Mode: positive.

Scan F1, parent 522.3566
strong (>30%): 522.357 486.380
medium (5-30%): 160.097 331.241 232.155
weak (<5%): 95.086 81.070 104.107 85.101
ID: Losses from the precursor: HCl to 486.380. By mass alone: 160.097 C7H14NO3+. No formula scored well. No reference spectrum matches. tR 13.0 min.

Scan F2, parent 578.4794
strong (>30%): 90.055 326.270 [C19H36NO3+]
medium (5-30%): 344.281 [C19H38NO4+] 237.222 [C16H29O+] 81.070 [C6H9+] 121.101 [C9H13+] 97.101 [C7H13+]
weak (<5%): 95.086 [C7H11+] 83.086 [C6H11+] 266.249 109.102 135.117 93.070 219.212 123.117
ID: The ion is C35H64NO5+. This scan alone may not settle the call. (p = 0.92). tR 12.1 min.

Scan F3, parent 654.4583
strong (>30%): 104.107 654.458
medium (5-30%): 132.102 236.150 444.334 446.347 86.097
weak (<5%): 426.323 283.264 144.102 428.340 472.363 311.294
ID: By mass alone: 132.102 C6H14NO2+, 104.107 C5H14NO+, 86.097 C5H12N+. No formula scored well. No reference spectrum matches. tR 10.9 min.

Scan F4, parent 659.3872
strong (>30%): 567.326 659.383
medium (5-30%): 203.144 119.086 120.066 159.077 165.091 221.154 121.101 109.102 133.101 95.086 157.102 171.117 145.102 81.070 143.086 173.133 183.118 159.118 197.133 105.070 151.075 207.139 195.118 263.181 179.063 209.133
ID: By mass alone: 173.133 C13H17+, 171.117 C13H15+, 159.118 C12H15+, 159.077 C6H11N2O3+, 157.102 C12H13+, 145.102 C11H13+, 143.086 C11H11+, 133.101 C10H13+, 121.101 C9H13+, 120.066 C4H10NO3+, 119.086 C9H11+, 109.102 C8H13+, 105.070 C8H9+, 95.086 C7H11+, 81.070 C6H9+. No formula scored well. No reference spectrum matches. tR 11.7 min.

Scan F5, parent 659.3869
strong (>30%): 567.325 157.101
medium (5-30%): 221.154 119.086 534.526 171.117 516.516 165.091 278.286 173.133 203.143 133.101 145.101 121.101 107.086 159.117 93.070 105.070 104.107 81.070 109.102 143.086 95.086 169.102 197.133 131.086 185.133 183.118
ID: By mass alone: 173.133 C13H17+, 171.117 C13H15+, 169.102 C13H13+, 165.091 C10H13O2+, 159.117 C12H15+, 157.101 C12H13+, 143.086 C11H11+, 133.101 C10H13+, 131.086 C10H11+, 121.101 C9H13+, 119.086 C9H11+, 109.102 C8H13+, 107.086 C8H11+, 105.070 C8H9+, 104.107 C5H14NO+, 95.086 C7H11+, 93.070 C7H9+, 81.070 C6H9+. No formula scored well. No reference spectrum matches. tR 10.6 min.

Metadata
Source given for the study: environmental samples
MS platform: Q Exactive
Material: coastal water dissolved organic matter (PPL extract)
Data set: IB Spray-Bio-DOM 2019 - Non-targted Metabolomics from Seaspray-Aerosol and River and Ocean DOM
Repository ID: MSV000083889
